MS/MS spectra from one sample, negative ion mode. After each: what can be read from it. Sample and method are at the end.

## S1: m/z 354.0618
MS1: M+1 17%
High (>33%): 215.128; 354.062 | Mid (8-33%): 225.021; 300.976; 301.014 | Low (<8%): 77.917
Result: Ion formula probably C10H16N3O9S-. This scan alone may not settle the call. Some main peaks are unassigned, so the spectrum may be mixed. Elutes at 2.5 min. Collision energy 40.

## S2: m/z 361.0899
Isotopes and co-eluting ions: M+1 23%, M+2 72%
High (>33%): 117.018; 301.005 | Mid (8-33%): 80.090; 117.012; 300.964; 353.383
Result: Ion formula probably C12H22ClO10-. This ion alone may not settle the call. Some main peaks are unassigned, so the spectrum may be mixed. Elutes at 2.5 min. Collision energy 40.

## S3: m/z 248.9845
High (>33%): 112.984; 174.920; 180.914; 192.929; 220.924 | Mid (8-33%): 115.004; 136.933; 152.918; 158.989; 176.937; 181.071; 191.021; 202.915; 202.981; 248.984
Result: Likely inorganic or metal-containing ion. The spectrum may be mixed. Elutes at 2.5 min. Collision energy 40.

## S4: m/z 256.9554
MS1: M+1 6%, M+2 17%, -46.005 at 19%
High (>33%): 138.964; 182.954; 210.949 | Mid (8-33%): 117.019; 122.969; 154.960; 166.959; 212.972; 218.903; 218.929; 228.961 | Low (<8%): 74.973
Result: Likely inorganic or metal-containing ion. Elutes at 2.5 min. Collision energy 40.

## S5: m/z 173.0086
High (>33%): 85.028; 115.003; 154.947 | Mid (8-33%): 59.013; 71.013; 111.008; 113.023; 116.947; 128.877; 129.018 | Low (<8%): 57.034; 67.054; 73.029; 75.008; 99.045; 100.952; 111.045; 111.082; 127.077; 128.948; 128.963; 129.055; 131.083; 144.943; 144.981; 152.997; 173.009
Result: Losses from the precursor: CO2 to 129.018. Ion formula probably C6H5O6-. The spectrum may be mixed. Elutes at 2.5 min. Collision energy 40.

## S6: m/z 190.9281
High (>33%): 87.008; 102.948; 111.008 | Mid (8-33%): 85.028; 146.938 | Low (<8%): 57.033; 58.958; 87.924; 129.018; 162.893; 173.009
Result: Likely inorganic or metal-containing ion. The spectrum may be mixed. Elutes at 2.5 min. Collision energy 40.

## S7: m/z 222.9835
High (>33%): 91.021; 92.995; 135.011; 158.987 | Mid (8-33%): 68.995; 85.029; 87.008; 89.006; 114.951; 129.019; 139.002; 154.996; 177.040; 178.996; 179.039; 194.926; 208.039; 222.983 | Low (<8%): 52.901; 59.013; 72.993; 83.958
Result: No formula scored well. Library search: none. The spectrum may be mixed. Elutes at 2.5 min. Collision energy 40.

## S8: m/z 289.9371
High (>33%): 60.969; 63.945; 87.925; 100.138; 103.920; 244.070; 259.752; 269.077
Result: Likely inorganic or metal-containing ion. The spectrum may be mixed. Elutes at 2.5 min. Collision energy 40.

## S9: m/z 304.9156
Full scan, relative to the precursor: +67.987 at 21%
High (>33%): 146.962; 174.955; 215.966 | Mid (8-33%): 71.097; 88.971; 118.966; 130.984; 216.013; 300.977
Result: Likely inorganic or metal-containing ion. Elutes at 2.5 min. Collision energy 40.

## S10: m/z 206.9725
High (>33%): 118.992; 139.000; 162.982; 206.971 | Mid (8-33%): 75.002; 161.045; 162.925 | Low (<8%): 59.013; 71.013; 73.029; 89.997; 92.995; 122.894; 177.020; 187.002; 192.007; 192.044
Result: Losses from the precursor: CO2 to 162.982. No formula scored well. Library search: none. The spectrum may be mixed. Elutes at 2.5 min. Collision energy 40.

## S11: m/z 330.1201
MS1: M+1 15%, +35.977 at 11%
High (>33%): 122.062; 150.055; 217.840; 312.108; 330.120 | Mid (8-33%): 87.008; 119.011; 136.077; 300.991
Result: Losses from the precursor: H2O to 312.108, C6H12O6 to 150.055. No formula scored well. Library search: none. Elutes at 2.5 min. Collision energy 40.

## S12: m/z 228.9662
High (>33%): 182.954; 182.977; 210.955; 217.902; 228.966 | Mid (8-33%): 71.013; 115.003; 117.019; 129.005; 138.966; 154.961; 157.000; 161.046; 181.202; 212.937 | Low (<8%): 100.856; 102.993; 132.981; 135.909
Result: Likely inorganic or metal-containing ion. This scan alone may not settle the call. The spectrum may be mixed. Elutes at 2.5 min. Collision energy 40.

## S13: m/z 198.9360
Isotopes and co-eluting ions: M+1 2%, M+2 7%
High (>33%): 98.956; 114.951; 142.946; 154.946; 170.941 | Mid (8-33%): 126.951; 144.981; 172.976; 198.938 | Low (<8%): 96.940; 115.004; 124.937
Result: Likely inorganic or metal-containing ion. Elutes at 2.5 min. Collision energy 40.

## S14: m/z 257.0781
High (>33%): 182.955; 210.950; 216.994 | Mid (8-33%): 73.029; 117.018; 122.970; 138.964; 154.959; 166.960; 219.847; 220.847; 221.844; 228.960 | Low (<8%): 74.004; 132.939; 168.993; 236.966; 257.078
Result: Likely inorganic or metal-containing ion. The spectrum may be mixed. Elutes at 2.5 min. Collision energy 40.

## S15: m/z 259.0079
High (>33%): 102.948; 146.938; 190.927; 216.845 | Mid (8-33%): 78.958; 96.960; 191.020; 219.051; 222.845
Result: Likely inorganic or metal-containing ion. The spectrum may be mixed. Elutes at 2.5 min. Collision energy 40.

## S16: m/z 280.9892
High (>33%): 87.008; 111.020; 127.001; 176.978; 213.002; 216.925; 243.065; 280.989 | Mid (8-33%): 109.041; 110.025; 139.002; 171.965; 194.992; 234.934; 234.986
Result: No formula scored well. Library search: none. The spectrum may be mixed. Elutes at 2.5 min. Collision energy 40.

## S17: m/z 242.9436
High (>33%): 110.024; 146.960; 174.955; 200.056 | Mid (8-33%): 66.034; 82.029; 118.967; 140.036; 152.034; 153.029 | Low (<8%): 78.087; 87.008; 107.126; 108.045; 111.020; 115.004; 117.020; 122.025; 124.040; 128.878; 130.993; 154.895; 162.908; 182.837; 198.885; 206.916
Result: No formula scored well. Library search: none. The spectrum may be mixed. Elutes at 2.5 min. Collision energy 40.

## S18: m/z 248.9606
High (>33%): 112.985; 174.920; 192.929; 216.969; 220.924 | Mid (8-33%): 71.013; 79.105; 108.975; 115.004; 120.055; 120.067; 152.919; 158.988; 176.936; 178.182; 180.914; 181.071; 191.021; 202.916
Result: Likely inorganic or metal-containing ion. The spectrum may be mixed. Elutes at 2.5 min. Collision energy 40.

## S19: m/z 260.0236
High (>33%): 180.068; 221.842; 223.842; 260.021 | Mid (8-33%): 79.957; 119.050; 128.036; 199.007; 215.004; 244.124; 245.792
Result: Ion formula probably C9H10NO6S-. The spectrum may be mixed. Elutes at 2.5 min. Collision energy 40.

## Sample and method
Species: Triticum aestivum
Acquired on: Thermo Q Exactive HF-X Orbitrap
Preparation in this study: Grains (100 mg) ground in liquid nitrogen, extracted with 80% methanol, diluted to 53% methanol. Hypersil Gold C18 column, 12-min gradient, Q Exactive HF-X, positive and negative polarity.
This injection: extract: 80% methanol; material: grain; strain: Zhengmai 7698; method: negative polarity, C18; chromatography: Reversed phase; Thermo Hypersil GOLD C18 (100 x 2.1mm, 1.9um)
Data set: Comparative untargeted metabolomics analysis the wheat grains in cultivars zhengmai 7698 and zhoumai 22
